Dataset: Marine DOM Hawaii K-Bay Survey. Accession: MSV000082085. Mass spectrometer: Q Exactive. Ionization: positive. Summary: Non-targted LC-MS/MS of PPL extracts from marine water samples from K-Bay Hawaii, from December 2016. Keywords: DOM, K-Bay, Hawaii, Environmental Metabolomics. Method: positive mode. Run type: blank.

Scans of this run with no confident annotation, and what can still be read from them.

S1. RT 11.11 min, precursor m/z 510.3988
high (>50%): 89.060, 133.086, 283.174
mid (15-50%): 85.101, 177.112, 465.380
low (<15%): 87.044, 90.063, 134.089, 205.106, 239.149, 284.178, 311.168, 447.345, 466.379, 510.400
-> Mass differences fit CH3NO to 465.380. Assigned ions: 133.086 C6H13O3+, 89.060 C4H9O2+. Likely formula C26H52O8 ([M+NH4]+, ion C26H56NO8+). Confidence 0.74.

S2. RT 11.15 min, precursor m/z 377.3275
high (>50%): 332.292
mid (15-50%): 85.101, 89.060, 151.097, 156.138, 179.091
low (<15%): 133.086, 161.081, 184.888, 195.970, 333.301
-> Tentative composition C21H45O5+. This scan alone may not settle the call. Confidence 0.68.
Candidates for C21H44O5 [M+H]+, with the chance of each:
0.38 2-[2-[2-(2-tridecoxyethoxy)ethoxy]ethoxy]ethanol, CCCCCCCCCCCCCOCCOCCOCCOCCO
0.62 other

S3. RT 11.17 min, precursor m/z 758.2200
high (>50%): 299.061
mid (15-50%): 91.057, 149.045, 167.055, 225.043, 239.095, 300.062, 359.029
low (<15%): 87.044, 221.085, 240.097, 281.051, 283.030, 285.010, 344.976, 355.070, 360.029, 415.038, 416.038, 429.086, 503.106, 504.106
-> Reads as siloxane background ion. Confidence 0.95.

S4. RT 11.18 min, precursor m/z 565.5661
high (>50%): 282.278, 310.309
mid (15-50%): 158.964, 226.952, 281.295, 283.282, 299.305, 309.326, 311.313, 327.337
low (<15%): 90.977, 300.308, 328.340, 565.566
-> Fragment formulas: 310.309 C20H40NO+, 282.278 C18H36NO+. [M+H]+ of C36H72N2O2; probably N-[2-(hexadecanoylamino)ethyl]octadecanamide, CCCCCCCCCCCCCCCCCC(=O)NCCNC(=O)CCCCCCCCCCCCCCC or a near isomer. Likely class: Fatty Acyls. Confidence 0.73.
Candidates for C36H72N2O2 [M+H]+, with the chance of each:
0.73 N-[2-(hexadecanoylamino)ethyl]octadecanamide, CCCCCCCCCCCCCCCCCC(=O)NCCNC(=O)CCCCCCCCCCCCCCC
0.27 other

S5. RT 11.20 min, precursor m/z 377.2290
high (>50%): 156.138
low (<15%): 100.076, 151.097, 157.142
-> Formula candidates: C17H33N2O7+, score 0.15.

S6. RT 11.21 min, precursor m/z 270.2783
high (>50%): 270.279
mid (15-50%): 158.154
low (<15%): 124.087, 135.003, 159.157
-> Likely formula C17H35NO ([M+H]+, ion C17H36NO+). Confidence 0.87.
Candidates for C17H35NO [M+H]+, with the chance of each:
0.12 N-octylnonanamide, CCCCCCCCNC(=O)CCCCCCCC
0.88 other

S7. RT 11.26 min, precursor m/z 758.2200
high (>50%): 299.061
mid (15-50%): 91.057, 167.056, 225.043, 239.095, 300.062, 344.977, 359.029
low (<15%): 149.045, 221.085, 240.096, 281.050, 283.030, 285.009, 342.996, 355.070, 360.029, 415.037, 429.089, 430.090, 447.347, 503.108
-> Reads as siloxane background ion. Confidence 0.95.

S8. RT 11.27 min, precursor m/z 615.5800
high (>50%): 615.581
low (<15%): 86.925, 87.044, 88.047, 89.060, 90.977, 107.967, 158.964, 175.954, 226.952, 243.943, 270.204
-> Reads as inorganic or metal-containing ion. Confidence 0.80.

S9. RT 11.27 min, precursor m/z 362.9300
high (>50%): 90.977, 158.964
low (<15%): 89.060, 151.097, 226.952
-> Likely salt cluster ion: C2H9O10SNa6+. Confidence 0.97.

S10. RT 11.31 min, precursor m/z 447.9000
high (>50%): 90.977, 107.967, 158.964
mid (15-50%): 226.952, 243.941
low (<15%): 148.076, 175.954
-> Reads as inorganic or metal-containing ion. Confidence 0.80.

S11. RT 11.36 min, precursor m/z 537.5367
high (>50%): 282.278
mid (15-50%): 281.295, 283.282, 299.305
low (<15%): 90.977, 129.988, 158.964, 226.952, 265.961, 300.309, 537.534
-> Formula candidates: C34H69N2O2+, score 0.38.

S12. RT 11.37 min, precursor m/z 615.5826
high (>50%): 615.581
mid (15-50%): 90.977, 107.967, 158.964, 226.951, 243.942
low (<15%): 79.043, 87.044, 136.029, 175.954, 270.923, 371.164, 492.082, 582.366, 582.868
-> Reads as inorganic or metal-containing ion. Confidence 0.80.

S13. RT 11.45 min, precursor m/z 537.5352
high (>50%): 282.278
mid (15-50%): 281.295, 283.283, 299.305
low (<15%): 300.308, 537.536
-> Fragment formulas: 299.305 C18H39N2O+, 282.278 C18H36NO+, 281.295 C18H37N2+. [M+H]+ of C34H68N2O2; a weak lead is N-[2-(hexadecanoylamino)ethyl]hexadecanamide, CCCCCCCCCCCCCCCC(=O)NCCNC(=O)CCCCCCCCCCCCCCC or something close to it. Confidence 0.68.
Candidates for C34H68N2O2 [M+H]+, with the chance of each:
0.68 N-[2-(hexadecanoylamino)ethyl]hexadecanamide, CCCCCCCCCCCCCCCC(=O)NCCNC(=O)CCCCCCCCCCCCCCC
0.32 other

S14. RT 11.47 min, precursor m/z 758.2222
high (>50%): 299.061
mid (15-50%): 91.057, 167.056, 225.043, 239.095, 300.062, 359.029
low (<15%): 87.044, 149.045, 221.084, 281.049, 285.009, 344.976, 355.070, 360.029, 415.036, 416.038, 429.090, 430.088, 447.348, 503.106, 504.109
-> Reads as siloxane background ion. Confidence 0.95.

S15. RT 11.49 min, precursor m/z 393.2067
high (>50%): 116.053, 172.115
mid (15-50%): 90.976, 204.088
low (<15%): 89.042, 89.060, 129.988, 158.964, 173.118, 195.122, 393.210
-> Peaks explained: 204.088 C9H18NS2+, 172.115 C9H18NS+, 116.053 C5H10NS+. Tentative composition C18H37N2OS3+. Confidence 0.53.

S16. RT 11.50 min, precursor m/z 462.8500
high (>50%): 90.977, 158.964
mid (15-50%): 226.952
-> Likely salt cluster ion: C4H8O10Cl2Na6K+. Confidence 0.87.

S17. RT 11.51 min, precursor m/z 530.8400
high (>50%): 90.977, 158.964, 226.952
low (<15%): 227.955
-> Likely salt cluster ion: C5H9O12Cl2Na7K+. Confidence 0.85.

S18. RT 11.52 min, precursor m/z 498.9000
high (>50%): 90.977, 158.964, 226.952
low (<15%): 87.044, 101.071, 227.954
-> Likely salt cluster ion: C7H3O10F6Na6+. Confidence 0.96.

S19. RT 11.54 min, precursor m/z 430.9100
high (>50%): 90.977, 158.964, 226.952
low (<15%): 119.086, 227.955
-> Reads as inorganic or metal-containing ion. Confidence 0.80.

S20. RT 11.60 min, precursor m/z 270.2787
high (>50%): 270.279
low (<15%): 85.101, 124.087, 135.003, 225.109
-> The ion is C17H36NO+. This scan alone may not settle the call.

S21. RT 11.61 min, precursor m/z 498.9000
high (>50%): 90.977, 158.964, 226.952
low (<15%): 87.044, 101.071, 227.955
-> Likely salt cluster ion: C7H3O10F6Na6+. Confidence 0.96.

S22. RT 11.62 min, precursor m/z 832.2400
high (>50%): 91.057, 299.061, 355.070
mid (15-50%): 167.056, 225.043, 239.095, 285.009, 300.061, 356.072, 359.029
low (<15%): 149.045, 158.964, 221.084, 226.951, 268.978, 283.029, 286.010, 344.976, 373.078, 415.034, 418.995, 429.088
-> Reads as siloxane background ion. Confidence 0.95.
